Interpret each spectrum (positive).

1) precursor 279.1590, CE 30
{"data": [[50.080, 27], [53.928, 25], [57.070, 32], [103.132, 28], [142.090, 30], [149.023, 999, "C8H5O3+"]]}
Annotation: Tentatively Diisobutyl phthalate, CC(C)COC(=O)c1ccccc1C(=O)OCC(C)C or a related isomer (C16H22O4, [M+H]+). RT = 1095 s.
Ranked candidates for C16H22O4 [M+H]+: Diisobutyl phthalate, CC(C)COC(=O)c1ccccc1C(=O)OCC(C)C, p=0.28; Dibutyl phthalate, CCCCOC(=O)c1ccccc1C(=O)OCCCC, p=0.11; Octyl hydrogen phthalate, CCCCCCCCOC(=O)c1ccccc1C(=O)O, p=0.03; other, p=0.58

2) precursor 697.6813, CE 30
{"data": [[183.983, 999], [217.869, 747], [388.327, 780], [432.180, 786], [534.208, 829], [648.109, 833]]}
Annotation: Ion formula probably C43H89N2O4+. This scan alone may not settle the call. Much of the strong signal is not assigned to this ion. RT = 1101 s

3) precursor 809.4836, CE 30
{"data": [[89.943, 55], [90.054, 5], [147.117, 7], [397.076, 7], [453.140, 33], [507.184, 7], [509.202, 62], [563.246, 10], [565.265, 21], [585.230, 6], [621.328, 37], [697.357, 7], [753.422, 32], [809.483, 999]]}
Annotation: By mass alone: 147.117 C11H15+, 90.054 C3H8NO2+. RT = 1096 s

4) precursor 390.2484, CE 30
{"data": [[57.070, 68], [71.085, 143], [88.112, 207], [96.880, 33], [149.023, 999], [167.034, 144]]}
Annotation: By mass alone: 88.112 C5H14N+, 71.085 C5H11+, 57.070 C4H9+. RT = 1098 s

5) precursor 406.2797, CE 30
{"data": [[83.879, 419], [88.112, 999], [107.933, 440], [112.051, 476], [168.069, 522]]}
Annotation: Ion formula probably C20H40NO7+. Another ion of the same compound would help confirm this. The spectrum may be mixed. RT = 1100 s

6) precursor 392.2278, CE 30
{"data": [[57.070, 105, "C4H9+"], [71.085, 150, "C5H11+"], [72.089, 42], [88.112, 187, "C5H14N+"], [97.065, 36], [149.023, 999, "C8H5O3+"], [150.027, 442], [167.034, 109, "C8H7O4+"], [168.037, 38], [187.121, 29], [224.960, 31], [344.346, 33], [369.947, 30]]}
Annotation: Ion formula probably C18H34NO8+. Another ion of the same compound would help confirm this. The spectrum may be mixed. RT = 1099 s

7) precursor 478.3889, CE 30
{"data": [[59.060, 37], [88.112, 999, "C5H14N+"]]}
Annotation: Ion formula probably C29H52NO4+. Likely class: Steroids and steroid derivatives. RT = 1101 s

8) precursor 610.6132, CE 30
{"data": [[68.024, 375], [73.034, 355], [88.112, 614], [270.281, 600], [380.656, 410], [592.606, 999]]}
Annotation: Composition C39H80NO3+; not identified further. This scan alone may not settle the call. RT = 1095 s

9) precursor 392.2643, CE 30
{"data": [[56.915, 28], [57.070, 109, "C4H9+"], [71.085, 147, "C5H11+"], [74.096, 51, "C4H12N+"], [88.112, 306, "C5H14N+"], [113.059, 32], [149.023, 999, "C8H5O3+"], [150.026, 412], [167.034, 92, "C8H7O4+"], [168.038, 66], [177.210, 25], [191.811, 31]]}
Annotation: Ion formula probably C19H38NO7+. Another ion of the same compound would help confirm this. The spectrum may be mixed. RT = 1095 s

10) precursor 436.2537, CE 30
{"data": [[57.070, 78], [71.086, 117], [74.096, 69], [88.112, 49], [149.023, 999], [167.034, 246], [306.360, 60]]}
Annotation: By mass alone: 74.096 C4H12N+, 71.086 C5H11+, 57.070 C4H9+. The spectrum may be mixed. RT = 1100 s

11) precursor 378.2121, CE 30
{"data": [[74.096, 615, "C4H12N+"], [88.112, 999, "C5H14N+"], [131.885, 559], [134.867, 600], [162.027, 569], [162.091, 508, "C10H12NO+"]]}
Annotation: Ion formula probably C17H32NO8+. This scan alone may not settle the call. RT = 1098 s

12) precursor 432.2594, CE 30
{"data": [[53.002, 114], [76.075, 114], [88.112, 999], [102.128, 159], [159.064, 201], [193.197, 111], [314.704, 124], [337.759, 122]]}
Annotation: By mass alone: 102.128 C6H16N+, 88.112 C5H14N+. The spectrum may be mixed. RT = 1100 s

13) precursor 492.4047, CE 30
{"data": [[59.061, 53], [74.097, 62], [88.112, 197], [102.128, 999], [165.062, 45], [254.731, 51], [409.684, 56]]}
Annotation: Ion formula probably C30H54NO4+. RT = 1100 s

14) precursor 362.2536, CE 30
{"data": [[74.096, 724, "C4H12N+"], [88.112, 999, "C5H14N+"], [115.859, 495], [124.925, 502], [174.059, 451]]}
Annotation: Ion formula probably C18H36NO6+. This scan alone may not settle the call. The spectrum may be mixed. RT = 1098 s

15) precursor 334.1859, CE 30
{"data": [[75.918, 673], [97.064, 757, "C6H9O+"], [101.060, 999, "C5H9O2+"]]}
Annotation: Composition C15H28NO7+; not identified further. This scan alone may not settle the call. The spectrum may be mixed. RT = 1095 s

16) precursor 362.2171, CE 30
{"data": [[88.112, 999], [97.065, 606, "C6H9O+"], [99.044, 691, "C5H7O2+"], [278.979, 563]]}
Annotation: Ion formula probably C17H32NO7+. RT = 1098 s

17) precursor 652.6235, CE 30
{"data": [[131.860, 55], [238.254, 72], [250.252, 251, "C17H32N+"], [251.257, 201], [252.260, 55], [268.263, 54, "C17H34NO+"], [283.263, 999, "C18H35O2+"], [311.294, 975, "C20H39O2+"], [312.299, 55], [370.335, 297], [398.363, 304, "C24H48NO3+"], [407.197, 63], [556.807, 59], [636.625, 97]]}
Annotation: Ion formula probably C41H82NO4+. RT = 1101 s

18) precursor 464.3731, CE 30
{"data": [[51.914, 162], [66.942, 152], [74.096, 999, "C4H12N+"], [88.112, 530, "C5H14N+"], [101.059, 137, "C5H9O2+"], [207.129, 148], [241.020, 130]]}
Annotation: Composition C28H50NO4+; not identified further. This scan alone may not settle the call. The spectrum may be mixed. RT = 1100 s

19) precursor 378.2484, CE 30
{"data": [[74.096, 898, "C4H12N+"], [88.112, 999, "C5H14N+"], [99.044, 587, "C5H7O2+"], [177.035, 439], [313.220, 412]]}
Annotation: Ion formula probably C18H36NO7+. This scan alone may not settle the call. The spectrum may be mixed. RT = 1094 s

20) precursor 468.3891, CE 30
{"data": [[59.060, 443], [69.986, 294], [88.112, 870], [89.059, 651], [133.086, 999], [133.116, 320], [156.010, 288], [283.174, 429, "C12H27O7+"], [455.043, 289]]}
Annotation: Ion formula probably C24H54NO7+. RT = 1100 s

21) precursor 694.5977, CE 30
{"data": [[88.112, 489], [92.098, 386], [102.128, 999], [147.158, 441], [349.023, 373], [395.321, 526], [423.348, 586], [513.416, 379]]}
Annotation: Composition C42H80NO6+; not identified further. This scan alone may not settle the call. RT = 1094 s

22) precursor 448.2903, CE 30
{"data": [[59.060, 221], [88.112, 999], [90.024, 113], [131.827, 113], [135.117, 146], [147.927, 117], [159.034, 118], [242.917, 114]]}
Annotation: By mass alone: 88.112 C5H14N+, 59.060 C2H7N2+. RT = 1101 s

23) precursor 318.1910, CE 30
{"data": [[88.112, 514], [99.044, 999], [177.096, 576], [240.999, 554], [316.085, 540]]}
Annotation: Ion formula probably C15H28NO6+. This scan alone may not settle the call. Much of the strong signal is not assigned to this ion. RT = 1095 s

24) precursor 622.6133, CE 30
{"data": [[88.112, 63, "C5H14N+"], [95.026, 53], [238.252, 135, "C16H32N+"], [239.255, 45], [250.253, 999, "C17H32N+"], [251.256, 652], [268.263, 167, "C17H34NO+"], [269.266, 104], [284.256, 48], [484.718, 49], [551.445, 51], [559.080, 47], [605.605, 49]]}
Annotation: Likely formula C40H79NO3 ([M+H]+, ion C40H80NO3+). RT = 1097 s

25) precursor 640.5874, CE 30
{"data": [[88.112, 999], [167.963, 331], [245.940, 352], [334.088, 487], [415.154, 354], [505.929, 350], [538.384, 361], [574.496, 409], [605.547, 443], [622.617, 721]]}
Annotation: Ion formula probably C39H78NO5+. Much of the strong signal is not assigned to this ion. RT = 1095 s

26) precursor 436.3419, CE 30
{"data": [[57.070, 83, "C4H9+"], [59.060, 45], [71.085, 142, "C5H11+"], [74.096, 63], [88.112, 57], [97.065, 26], [99.044, 23], [149.023, 999, "C8H5O3+"], [167.034, 222, "C8H7O4+"]]}
Annotation: Likely formula C26H42O4 ([M+NH4]+, ion C26H46NO4+). RT = 1101 s.
Ranked candidates for C26H42O4 [M+NH4]+: Dinonyl phthalate, CCCCCCCCCOC(=O)c1ccccc1C(=O)OCCCCCCCCC, p=0.11; Octyl decyl phthalate, CCCCCCCCCCOC(=O)c1ccccc1C(=O)OCCCCCCCC, p=0.05; 1-O-heptyl 2-O-undecyl benzene-1,2-dicarboxylate, CCCCCCCCCCCOC(=O)c1ccccc1C(=O)OCCCCCCC, p=0.04; bis(2-ethylheptyl) benzene-1,2-dicarboxylate, CCCCCC(CC)COC(=O)c1ccccc1C(=O)OCC(CC)CCCCC, p=0.03; other, p=0.77

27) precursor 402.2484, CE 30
{"data": [[59.060, 218], [74.096, 186, "C4H12N+"], [88.112, 999, "C5H14N+"], [102.128, 343, "C6H16N+"], [137.043, 173], [292.351, 177]]}
Annotation: Ion formula probably C20H36NO7+. Another ion of the same compound would help confirm this. The spectrum may be mixed. RT = 1099 s

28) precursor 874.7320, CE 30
{"data": [[259.840, 204], [268.264, 424, "C17H34NO+"], [280.833, 223], [297.815, 174], [676.671, 215], [694.671, 999, "C44H88NO4+"], [822.334, 178]]}
Annotation: Likely formula C50H99NO10 ([M+H]+, ion C50H100NO10+). This scan alone may not settle the call. RT = 1099 s

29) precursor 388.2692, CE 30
{"data": [[88.112, 999, "C5H14N+"], [89.059, 86, "C4H9O2+"], [102.128, 211, "C6H16N+"], [149.083, 95], [208.185, 93]]}
Annotation: Ion formula probably C20H38NO6+. This scan alone may not settle the call. RT = 1098 s

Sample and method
Organism: Caenorhabditis elegans
Acquired on: Thermo Orbitrap ID-X Tribrid
This injection: medium: NGM plates with OP50, 51 mM NaCl; method: positive mode lipidomics, C18; time: day 1 adult; material: whole worms (day 1 adults); genotype: osm-8(dr170) mutant; sample source: C.Elegans tissue
Title: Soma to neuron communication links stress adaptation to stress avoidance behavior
